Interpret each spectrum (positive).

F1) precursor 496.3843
81.070 [4]; 83.086 [3]; 85.101 [7] C6H13+; 87.044 [9] C4H7O2+; 89.060 [38] C4H9O2+
91.054 [3]; 95.086 [4] C7H11+; 103.039 [17] C4H7O3+; 105.070 [4] C8H9+; 107.086 [4]
117.055 [100] C5H9O3+; 119.086 [4]; 121.101 [4]; 131.071 [5] C6H11O3+; 131.086 [3]
133.086 [24]; 133.101 [3]; 143.070 [6] C7H11O3+; 145.102 [3]; 161.081 [7] C7H13O4+
161.132 [4]; 175.097 [3]; 177.112 [7] C8H17O4+; 239.148 [4] C10H23O6+; 297.157 [10]
311.171 [26] C13H27O8+; 313.777 [4]; 496.383 [6] C25H54NO8+ precursor
ID: Likely formula C25H50O8 ([M+NH4]+, ion C25H54NO8+). Confidence 0.90. RT = 651 s.
Ranked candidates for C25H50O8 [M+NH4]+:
- CCCCCCCCCCCCOCCOCCOCCOCCOCCOCC(=O)OC, p=18%
- other, p=82%

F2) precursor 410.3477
79.055 [7] C6H7+; 81.070 [12] C6H9+; 85.101 [23] C6H13+; 89.060 [100]; 91.054 [11] C7H7+
93.070 [13] C7H9+; 95.086 [8] C7H11+; 97.065 [8] C6H9O+; 101.060 [7] C5H9O2+; 105.070 [10] C8H9+
107.086 [8] C8H11+; 109.065 [6] C7H9O+; 109.101 [8] C8H13+; 117.070 [8] C9H9+; 119.086 [8] C9H11+
121.101 [10]; 131.086 [10] C10H11+; 133.086 [58]; 133.101 [8]; 145.101 [9]
149.024 [19]; 149.096 [9] C10H13O+; 157.101 [7] C12H13+; 177.112 [11]; 195.123 [10] C8H19O5+
239.149 [32] C10H23O6+; 329.210 [9]; 393.321 [28] C21H45O6+ (NH3 lost)
ID: Likely formula C21H44O6 ([M+NH4]+, ion C21H48NO6+). Class: Organooxygen compounds. A better scan would help confirm this. Confidence 0.93. RT = 632 s.
Ranked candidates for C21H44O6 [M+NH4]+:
- 2-[2-[2-[2-(2-undecoxyethoxy)ethoxy]ethoxy]ethoxy]ethanol, CCCCCCCCCCCOCCOCCOCCOCCOCCO, p=16%
- other, p=84%

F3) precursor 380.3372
89.060 [66]; 91.054 [4]; 93.070 [3]; 97.065 [3]; 105.070 [5] C8H9+
107.070 [5] C4H11O3+; 107.086 [3]; 117.070 [4]; 119.086 [3]; 129.070 [4]
131.086 [5] C10H11+; 133.086 [40]; 141.070 [4]; 143.086 [5]; 145.101 [13]
151.097 [7] C6H15O4+; 157.101 [4]; 159.117 [7] C12H15+; 169.101 [12]; 177.112 [7]
183.117 [6]; 185.096 [7]; 187.112 [14]; 195.123 [100] C8H19O5+; 201.127 [4]
211.112 [5]; 219.138 [12]; 229.122 [8]
ID: Likely 3,6,9,12-Tetraoxatetracosan-1-ol, CCCCCCCCCCCCOCCOCCOCCOCCO or a close isomer (C20H42O5, [M+NH4]+). Class: Organooxygen compounds. Confidence 0.70. RT = 632 s.
Ranked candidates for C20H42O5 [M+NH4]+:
- 3,6,9,12-Tetraoxatetracosan-1-ol, CCCCCCCCCCCCOCCOCCOCCOCCO, p=10%
- 2-[2-[2-(2-dodecan-2-yloxyethoxy)ethoxy]ethoxy]ethanol, CCCCCCCCCCC(C)OCCOCCOCCOCCO, p=4%
- other, p=86%

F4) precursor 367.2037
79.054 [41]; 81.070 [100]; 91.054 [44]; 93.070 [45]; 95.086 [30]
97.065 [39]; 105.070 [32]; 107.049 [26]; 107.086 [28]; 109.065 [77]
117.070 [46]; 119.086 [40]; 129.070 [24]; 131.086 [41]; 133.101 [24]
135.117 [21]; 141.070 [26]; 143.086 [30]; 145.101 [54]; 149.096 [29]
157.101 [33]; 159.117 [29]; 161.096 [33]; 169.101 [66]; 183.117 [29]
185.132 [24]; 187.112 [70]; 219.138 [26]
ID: Fragments with one fitting formula: 169.101 C13H13+, 159.117 C12H15+, 157.101 C12H13+, 149.096 C10H13O+, 143.086 C11H11+, 141.070 C11H9+, 135.117 C10H15+, 131.086 C10H11+, 129.070 C10H9+, 119.086 C9H11+, 117.070 C9H9+, 109.065 C7H9O+, 107.086 C8H11+, 107.049 C7H7O+, 105.070 C8H9+, 97.065 C6H9O+, 95.086 C7H11+, 93.070 C7H9+, 91.054 C7H7+, 81.070 C6H9+, 79.054 C6H7+. Ranked ion formulas (unconfirmed): C20H32O4P+ (score 0.26, explains 100%). RT = 645 s

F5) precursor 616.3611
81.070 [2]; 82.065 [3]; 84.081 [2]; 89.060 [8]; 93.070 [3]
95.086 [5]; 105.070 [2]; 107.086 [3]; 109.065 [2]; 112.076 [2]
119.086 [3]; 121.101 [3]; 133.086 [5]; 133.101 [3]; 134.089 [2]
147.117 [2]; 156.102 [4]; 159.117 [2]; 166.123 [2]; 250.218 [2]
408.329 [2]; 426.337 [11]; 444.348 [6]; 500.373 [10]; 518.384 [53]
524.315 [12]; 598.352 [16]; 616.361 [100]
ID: Mass differences fit H2O to 598.352, H3PO4 to 518.384. Ranked ion formulas (unconfirmed): C31H55NO9P+ (score 0.86, explains 94%). If right, neutral C31H54NO9P, [M+H]+. Assuming C31H55NO9P+: assigned ions: 598.352 C31H53NO8P+, 524.315 C28H47NO6P+, 518.384 C31H52NO5+, 444.348 C28H46NO3+, 426.337 C28H44NO2+, 166.123 C10H16NO+, 156.102 C8H14NO2+, 147.117 C11H15+, 119.086 C9H11+, 107.086 C8H11+, 105.070 C8H9+, 95.086 C7H11+, 93.070 C7H9+, 84.081 C5H10N+, 82.065 C5H8N+, 81.070 C6H9+. RT = 652 s

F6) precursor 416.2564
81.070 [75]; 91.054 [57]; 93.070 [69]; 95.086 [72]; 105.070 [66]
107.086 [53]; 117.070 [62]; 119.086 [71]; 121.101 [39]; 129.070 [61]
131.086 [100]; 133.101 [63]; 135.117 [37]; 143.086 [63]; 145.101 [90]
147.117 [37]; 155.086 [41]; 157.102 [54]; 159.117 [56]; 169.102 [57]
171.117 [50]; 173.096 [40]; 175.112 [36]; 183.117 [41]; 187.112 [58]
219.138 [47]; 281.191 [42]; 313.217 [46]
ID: Fragments with one fitting formula: 171.117 C13H15+, 169.102 C13H13+, 159.117 C12H15+, 157.102 C12H13+, 155.086 C12H11+, 147.117 C11H15+, 143.086 C11H11+, 135.117 C10H15+, 131.086 C10H11+, 129.070 C10H9+, 119.086 C9H11+, 117.070 C9H9+, 107.086 C8H11+, 105.070 C8H9+, 95.086 C7H11+, 93.070 C7H9+, 91.054 C7H7+, 81.070 C6H9+. Ranked ion formulas (unconfirmed): C21H39NO5P+ (score 0.25, explains 100%). RT = 642 s

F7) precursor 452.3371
79.055 [22] C6H7+; 81.070 [21] C6H9+; 87.044 [17] C4H7O2+; 89.060 [53]; 91.054 [31] C7H7+
93.070 [25] C7H9+; 95.086 [21] C7H11+; 103.039 [40] C4H7O3+; 105.070 [28] C8H9+; 107.086 [21] C8H11+
117.055 [100] C5H9O3+; 117.070 [21] C9H9+; 119.085 [23] C9H11+; 129.070 [15] C10H9+; 131.070 [17] C6H11O3+
131.085 [25] C10H11+; 133.086 [54]; 133.101 [20]; 143.086 [18] C11H11+; 145.101 [19]
157.101 [16] C12H13+; 169.102 [18] C13H13+; 171.117 [19] C13H15+; 183.117 [16] C14H15+; 207.123 [19] C9H19O5+
253.129 [19]; 267.144 [21]; 305.212 [22] C19H29O3+
ID: Likely formula C26H42O5 ([M+NH4]+, ion C26H46NO5+). Confidence 0.87. RT = 650 s

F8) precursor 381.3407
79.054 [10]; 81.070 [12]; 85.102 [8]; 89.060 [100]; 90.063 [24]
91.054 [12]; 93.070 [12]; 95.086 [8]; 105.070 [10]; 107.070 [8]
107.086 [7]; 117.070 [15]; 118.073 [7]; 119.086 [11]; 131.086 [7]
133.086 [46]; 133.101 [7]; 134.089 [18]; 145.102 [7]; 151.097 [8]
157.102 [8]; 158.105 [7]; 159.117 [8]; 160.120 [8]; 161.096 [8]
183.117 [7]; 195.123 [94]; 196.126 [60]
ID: Tentatively 3,6,9,12-Tetraoxatetracosan-1-ol, CCCCCCCCCCCCOCCOCCOCCOCCO or a related isomer (C20H42O5, [M+NH4]+). Class: Organooxygen compounds. What was isolated is the M+1 isotope of that ion. Confidence 0.65. RT = 644 s

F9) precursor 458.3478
81.070 [3]; 85.101 [20] C6H13+; 87.044 [4] C4H7O2+; 89.060 [84]; 91.054 [3]
93.070 [11] C7H9+; 95.049 [3]; 95.086 [2]; 107.086 [4]; 109.101 [3]
119.049 [3]; 119.086 [3]; 121.065 [82] C8H9O+; 133.086 [62]; 135.081 [4] C9H11O+
147.081 [10] C10H11O+; 149.096 [5] C10H13O+; 163.112 [4] C11H15O+; 165.091 [53] C10H13O2+; 177.113 [9]
209.117 [22] C12H17O3+; 227.128 [6] C12H19O4+; 247.206 [18] C17H27O+; 271.153 [4] C14H23O5+; 291.232 [21]
315.181 [100] C16H27O6+; 335.259 [3]; 441.322 [26] C25H45O6+ (NH3 lost)
ID: Tentatively CCCCCCCCCc1ccc(OCCOCCOCCOCCOCCO)cc1 or a related isomer (C25H44O6, [M+NH4]+). Class: Benzene and substituted derivatives. Confidence 0.51. RT = 636 s.
Ranked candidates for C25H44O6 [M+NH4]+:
- CCCCCCC(C)(C)c1ccc(OCCOCCOCCOCCOCCO)cc1, p=28%
- CCCCCCCCCc1ccc(OCCOCCOCCOCCOCCO)cc1, p=14%
- other, p=58%

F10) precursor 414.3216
81.070 [1]; 85.101 [19] C6H13+; 89.060 [48]; 91.054 [3]; 93.070 [9] C7H9+
95.049 [3]; 95.086 [1]; 107.086 [1]; 119.049 [2]; 119.086 [2]
121.065 [69] C8H9O+; 121.101 [1]; 133.086 [25]; 135.081 [2]; 147.081 [7] C10H11O+
149.096 [2]; 161.096 [2]; 163.112 [1]; 165.091 [45] C10H13O2+; 177.112 [6]
183.102 [4] C10H15O3+; 209.117 [12] C12H17O3+; 226.181 [4] C13H24NO2+; 227.128 [3]; 247.206 [5]
271.154 [100] C14H23O5+; 291.232 [6]; 397.295 [10] C23H41O5+ (NH3 lost)
ID: Likely formula C23H40O5 ([M+NH4]+, ion C23H44NO5+). Confidence 1.00. RT = 637 s.
Ranked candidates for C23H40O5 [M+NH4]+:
- CCCCCCC(C)(C)c1ccc(OCCOCCOCCOCCO)cc1, p=30%
- other, p=70%

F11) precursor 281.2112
79.055 [17] C6H7+; 81.034 [10] C5H5O+; 81.070 [19] C6H9+; 83.086 [9] C6H11+; 91.054 [9] C7H7+
93.070 [23] C7H9+; 95.086 [51] C7H11+; 97.101 [9] C7H13+; 105.070 [11] C8H9+; 107.086 [25] C8H11+
109.101 [16] C8H13+; 119.086 [14] C9H11+; 121.101 [25]; 123.081 [57] C8H11O+; 125.096 [17] C8H13O+
133.101 [33]; 135.081 [8] C9H11O+; 135.117 [16] C10H15+; 147.117 [15] C11H15+; 157.101 [8]
171.117 [12]; 189.164 [7] C14H21+ (C3H8O3 lost); 203.128 [9]; 203.180 [9] C15H23+ (C2H6O3 lost); 213.164 [14] C16H21+ (CH8O3 lost)
231.175 [9] C16H23O+ (CH6O2 lost); 249.185 [100] C16H25O2+ (CH4O lost); 263.180 [10]
ID: A weak lead: FA 16:3;O methyl ester, C17H28O3, [M+H]+. Confidence 0.70. RT = 632 s

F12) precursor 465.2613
79.054 [5] C6H7+; 81.070 [16] C6H9+; 83.086 [11] C6H11+; 91.054 [2]; 93.070 [8] C7H9+
95.086 [14] C7H11+; 97.065 [4]; 97.101 [8] C7H13+; 98.984 [13] H4O4P+; 105.070 [2]
107.086 [8] C8H11+; 109.101 [7] C8H13+; 111.081 [3]; 111.117 [3]; 121.101 [12]
123.117 [5] C9H15+; 135.117 [9] C10H15+; 137.000 [5] C3H6O4P+; 137.133 [3]; 149.133 [4] C11H17+
155.011 [43] C3H8O5P+; 163.111 [2]; 219.211 [4]; 237.221 [7] C16H29O+; 311.258 [100] C19H35O3+
385.292 [4]; 447.250 [14] C22H40O7P+ (H2O lost); 465.257 [8] C22H42O8P+ precursor
ID: Ion formula probably C22H42O8P+. Confidence 0.81. RT = 633 s

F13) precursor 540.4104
81.070 [5] C6H9+; 85.102 [7] C6H13+; 87.044 [14] C4H7O2+; 89.060 [43] C4H9O2+; 93.070 [6] C7H9+
95.086 [5] C7H11+; 103.039 [15] C4H7O3+; 105.069 [4]; 107.086 [8] C8H11+; 109.065 [4] C7H9O+
109.101 [6] C8H13+; 117.055 [100] C5H9O3+; 119.086 [9] C9H11+; 131.086 [8] C10H11+; 133.086 [35]
145.101 [4]; 159.117 [4] C12H15+; 161.081 [13] C7H13O4+; 171.118 [5] C13H15+; 177.112 [8] C8H17O4+
199.112 [4]; 299.064 [4]; 313.755 [4]; 313.790 [8]; 313.821 [5]
341.180 [4]; 355.196 [11] C15H31O9+; 540.410 [13] C27H58NO9+ precursor
ID: Likely CCCCCCCCCCCCOCCOCCOCCOCCOCCOCCOCC(=O)OC or a close isomer (C27H54O9, [M+NH4]+). Class: Carboxylic acids and derivatives. Confidence 0.72. RT = 650 s.
Ranked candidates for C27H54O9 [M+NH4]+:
- CCCCCCCCCCCCOCCOCCOCCOCCOCCOCCOCC(=O)OC, p=72%
- other, p=28%

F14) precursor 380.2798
81.070 [28] C6H9+; 89.060 [29]; 91.054 [29] C7H7+; 93.070 [26] C7H9+; 97.065 [38] C6H9O+
101.060 [100] C5H9O2+; 105.070 [33] C8H9+; 107.086 [26] C8H11+; 109.101 [26] C8H13+; 117.070 [38] C9H9+
119.086 [29] C9H11+; 129.055 [49] C6H9O3+; 129.070 [29] C10H9+; 131.086 [55] C10H11+; 133.101 [24]
143.086 [31] C11H11+; 145.101 [74]; 147.117 [26] C11H15+; 149.096 [23] C10H13O+; 157.101 [26] C12H13+
159.117 [46] C12H15+; 169.101 [47] C13H13+; 183.117 [25] C14H15+; 185.096 [24] C13H13O+; 187.112 [46] C13H15O+
187.148 [42] C14H19+; 219.138 [35] C14H19O2+; 229.123 [29]
ID: Likely formula C22H34O4 ([M+NH4]+, ion C22H38NO4+). Confidence 0.89. RT = 638 s

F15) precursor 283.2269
79.055 [14] C6H7+; 81.070 [33] C6H9+; 83.086 [9] C6H11+; 85.101 [14] C6H13+; 93.070 [22] C7H9+
95.086 [32] C7H11+; 97.101 [22] C7H13+; 107.086 [24] C8H11+; 109.101 [31] C8H13+; 113.096 [13] C7H13O+
121.101 [33]; 123.117 [18] C9H15+; 125.096 [87] C8H13O+; 131.086 [8] C10H11+; 133.101 [10]
135.081 [10] C9H11O+; 135.117 [25] C10H15+; 141.127 [8] C9H17O+; 149.096 [11] C10H13O+; 149.133 [11] C11H17+
153.128 [8] C10H17O+; 155.107 [28] C9H15O2+; 191.179 [9] C14H23+ (C3H8O3 lost); 205.195 [23] C15H25+ (C2H6O3 lost); 215.180 [19] C16H23+ (CH8O3 lost)
223.206 [14] C15H27O+ (C2H4O2 lost); 233.190 [28] C16H25O+ (CH6O2 lost); 251.201 [100] C16H27O2+ (CH4O lost)
ID: A weak lead: FA 16:2;O methyl ester, C17H30O3, [M+H]+. Confidence 0.83. RT = 642 s

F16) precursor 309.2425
79.055 [18] C6H7+; 81.034 [11] C5H5O+; 81.070 [29] C6H9+; 83.049 [8] C5H7O+; 83.086 [8] C6H11+
91.054 [10] C7H7+; 93.070 [34] C7H9+; 95.049 [23] C6H7O+; 95.086 [18] C7H11+; 97.101 [11] C7H13+
105.070 [15] C8H9+; 107.086 [23] C8H11+; 109.101 [19] C8H13+; 119.086 [11] C9H11+; 121.101 [17]
123.117 [9] C9H15+; 125.096 [18] C8H13O+; 133.101 [17]; 135.117 [12] C10H15+; 147.117 [17] C11H15+
149.133 [10] C11H17+; 151.112 [36] C10H15O+; 161.133 [21] C12H17+; 175.149 [8] C13H19+; 179.143 [10] C12H19O+
231.211 [9] C17H27+ (C2H6O3 lost); 241.195 [10] C18H25+ (CH8O3 lost); 277.217 [100] C18H29O2+ (CH4O lost)
ID: Likely the lipid FA 18:3;O methyl ester (C19H32O3, [M+H]+). Confidence 0.75. RT = 652 s

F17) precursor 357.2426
79.054 [26] C6H7+; 81.070 [29] C6H9+; 85.065 [26] C5H9O+; 91.054 [50] C7H7+; 93.070 [37] C7H9+
105.070 [31] C8H9+; 107.086 [20] C8H11+; 109.065 [19] C7H9O+; 117.070 [57] C9H9+; 119.086 [30] C9H11+
129.070 [44] C10H9+; 131.086 [56] C10H11+; 133.101 [19]; 141.070 [32] C11H9+; 143.086 [45] C11H11+
145.101 [29]; 155.086 [30] C12H11+; 157.101 [32] C12H13+; 167.086 [18] C13H11+; 169.101 [37] C13H13+
171.117 [23] C13H15+; 181.101 [28] C14H13+; 183.117 [21] C14H15+; 236.131 [100]; 278.178 [21]
299.018 [27]; 314.042 [56]; 315.049 [53]
ID: Ion formula probably C23H33O3+. A better scan would help confirm this. Confidence 0.74. RT = 645 s

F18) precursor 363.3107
79.054 [39] C6H7+; 81.070 [52] C6H9+; 89.060 [100]; 91.054 [36] C7H7+; 93.070 [68] C7H9+
95.086 [26] C7H11+; 105.070 [39] C8H9+; 107.086 [58] C8H11+; 117.070 [26] C9H9+; 119.086 [43] C9H11+
121.101 [33]; 129.070 [27]; 131.086 [47] C10H11+; 133.086 [42]; 133.101 [95]
135.081 [31] C9H11O+; 143.086 [32]; 145.101 [45]; 147.117 [28] C11H15+; 149.133 [32] C11H17+
151.076 [39]; 157.101 [34]; 159.117 [27] C12H15+; 169.101 [26]; 171.117 [38]
183.117 [28]; 187.112 [27]; 195.122 [55] C8H19O5+
ID: Tentatively 3,6,9,12-Tetraoxatetracosan-1-ol, CCCCCCCCCCCCOCCOCCOCCOCCO or a related isomer (C20H42O5, [M+H]+). Confidence 0.55. RT = 644 s.
Ranked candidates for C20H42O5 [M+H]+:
- 3,6,9,12-Tetraoxatetracosan-1-ol, CCCCCCCCCCCCOCCOCCOCCOCCO, p=10%
- other, p=90%

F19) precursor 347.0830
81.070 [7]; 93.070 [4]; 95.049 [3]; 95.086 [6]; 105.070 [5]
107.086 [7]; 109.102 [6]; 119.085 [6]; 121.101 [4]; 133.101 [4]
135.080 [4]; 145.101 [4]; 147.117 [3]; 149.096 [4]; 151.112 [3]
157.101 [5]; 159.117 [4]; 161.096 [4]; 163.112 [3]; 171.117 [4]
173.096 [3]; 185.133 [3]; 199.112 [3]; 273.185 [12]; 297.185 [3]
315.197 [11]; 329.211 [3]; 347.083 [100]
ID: Fragments with one fitting formula: 135.080 C9H11O+, 119.085 C9H11+, 109.102 C8H13+, 107.086 C8H11+, 105.070 C8H9+, 95.086 C7H11+, 95.049 C6H7O+, 93.070 C7H9+, 81.070 C6H9+. RT = 640 s

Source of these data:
Source given for the study: Ocean Environmental Samples
Mass spectrometer: Q Exactive
Study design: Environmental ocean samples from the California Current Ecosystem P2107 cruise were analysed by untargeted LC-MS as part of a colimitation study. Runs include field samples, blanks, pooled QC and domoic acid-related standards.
This injection: method: Q Exactive
Dataset: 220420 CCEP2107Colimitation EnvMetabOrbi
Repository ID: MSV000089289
